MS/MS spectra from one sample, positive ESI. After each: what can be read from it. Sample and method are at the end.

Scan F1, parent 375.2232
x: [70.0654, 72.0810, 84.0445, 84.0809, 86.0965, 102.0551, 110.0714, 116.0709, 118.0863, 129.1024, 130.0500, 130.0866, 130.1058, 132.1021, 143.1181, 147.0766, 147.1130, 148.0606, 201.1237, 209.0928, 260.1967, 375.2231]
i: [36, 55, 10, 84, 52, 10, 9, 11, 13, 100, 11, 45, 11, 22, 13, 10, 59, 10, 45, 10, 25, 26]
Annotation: C16H31N4O6+; most likely C16H30N4O6 as [M+H]+. No structure assigned. Class: Polypeptides. It comes off at 0.3 min.
Fragment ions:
70.0654 = C4H8N+
72.0810 = C4H10N+
84.0445 = C4H6NO+
84.0809 = C5H10N+
86.0965 = C5H12N+
102.0551 = C4H8NO2+
110.0714 = C5H8N3+
116.0709 = C5H10NO2+
118.0863 = C5H12NO2+
129.1024 = C6H13N2O+
130.0500 = C5H8NO3+
130.0866 = C6H12NO2+
132.1021 = C6H14NO2+
143.1181 = C7H15N2O+
147.0766 = C5H11N2O3+
147.1130 = C6H15N2O2+
148.0606 = C5H10NO4+
201.1237 = C9H17N2O3+
260.1967 = C12H26N3O3+
375.2231 = C16H31N4O6+ (precursor)
Possible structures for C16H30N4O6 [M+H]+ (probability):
aspartylleucyllysine, CC(C)CC(NC(=O)C(N)CC(=O)O)C(=O)NC(CCCCN)C(=O)O 0.27
aspartylisoleucyllysine, CCC(C)C(NC(=O)C(N)CC(=O)O)C(=O)NC(CCCCN)C(=O)O 0.06
leucylaspartyllysine, CC(C)CC(N)C(=O)NC(CC(=O)O)C(=O)NC(CCCCN)C(=O)O 0.04
something else 0.63

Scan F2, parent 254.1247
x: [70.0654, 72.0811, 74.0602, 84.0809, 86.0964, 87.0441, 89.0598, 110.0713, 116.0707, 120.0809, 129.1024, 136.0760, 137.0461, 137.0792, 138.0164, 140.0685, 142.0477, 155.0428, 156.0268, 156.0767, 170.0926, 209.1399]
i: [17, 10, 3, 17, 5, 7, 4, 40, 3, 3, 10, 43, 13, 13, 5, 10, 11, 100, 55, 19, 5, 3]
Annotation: Ion formula probably C10H16N5O3+. This scan alone may not settle the call. It comes off at 0.3 min.
Fragment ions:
70.0654 = C4H8N+
72.0811 = C4H10N+
84.0809 = C5H10N+
86.0964 = C5H12N+
87.0441 = C4H7O2+
110.0713 = C5H8N3+
129.1024 = C6H13N2O+
136.0760 = C8H10NO+
137.0461 = C5H5N4O+
142.0477 = C4H6N4O2+•
156.0767 = C6H10N3O2+
170.0926 = C7H12N3O2+
Possible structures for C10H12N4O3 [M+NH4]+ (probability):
Didanosine, O=c1nc[nH]c2c1ncn2C1CCC(CO)O1 0.24
something else 0.76

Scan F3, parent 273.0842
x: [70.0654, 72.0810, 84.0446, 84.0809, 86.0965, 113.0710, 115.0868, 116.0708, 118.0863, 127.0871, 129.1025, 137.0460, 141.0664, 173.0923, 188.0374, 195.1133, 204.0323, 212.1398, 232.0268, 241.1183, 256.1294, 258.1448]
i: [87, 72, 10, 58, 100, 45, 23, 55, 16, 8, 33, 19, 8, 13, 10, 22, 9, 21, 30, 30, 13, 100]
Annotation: Fragments with one fitting formula: 173.0923 C7H13N2O3+, 141.0664 C6H9N2O2+, 137.0460 C5H5N4O+, 129.1025 C6H13N2O+, 127.0871 C6H11N2O+, 118.0863 C5H12NO2+, 116.0708 C5H10NO2+, 115.0868 C5H11N2O+, 113.0710 C5H9N2O+, 86.0965 C5H12N+, 84.0809 C5H10N+, 84.0446 C4H6NO+, 72.0810 C4H10N+, 70.0654 C4H8N+. It comes off at 0.4 min.

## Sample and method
Species: Homo sapiens
Acquired on: Q Exactive
Preparation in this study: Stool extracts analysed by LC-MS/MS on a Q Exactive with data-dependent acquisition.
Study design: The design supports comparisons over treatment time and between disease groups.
Material: feces
Clinical group: Crohn's disease
Time: week 6
Title: Untargeted Metabolomics Samples UCSD
MassIVE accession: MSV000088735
